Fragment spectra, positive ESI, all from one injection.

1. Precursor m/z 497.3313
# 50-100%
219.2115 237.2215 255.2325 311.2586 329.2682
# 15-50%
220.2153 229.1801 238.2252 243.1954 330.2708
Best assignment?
Tentative composition C24H49O10+. Estimated probability 0.65. Eluted at 383 s.
Peaks: 219.2115 C16H27+ | 229.1801 C13H25O3+ | 237.2215 C16H29O+ | 243.1954 C14H27O3+ | 255.2325 C16H31O2+ | 329.2682 C19H37O4+

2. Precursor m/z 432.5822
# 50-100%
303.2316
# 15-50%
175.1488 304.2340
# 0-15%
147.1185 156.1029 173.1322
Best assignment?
Small ions: 173.1322 C13H17+, 156.1029 C8H14NO2+. Eluted at 797 s.

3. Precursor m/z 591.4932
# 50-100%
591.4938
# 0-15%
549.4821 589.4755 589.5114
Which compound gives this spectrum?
Tentative composition C35H68NaO5+. Eluted at 1179 s.

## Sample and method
Organism: Sorangium cellulosum
Mass spectrometer: maXis 4G
Preparation in this study: Culture extracts (pools of three biological replicates) and medium blank extracts; LC-MS on maXis 4G qTOF, auto-MS2 versus SPL-MS2 acquisition.
This injection: method: SPL-MS2; extract: culture extract; medium: A medium; strain: So ce38
Dataset: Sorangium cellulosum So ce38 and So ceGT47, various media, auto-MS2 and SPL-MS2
Keywords: myxobacteria, Sorangium cellulosum, SPL-MS2
Accession: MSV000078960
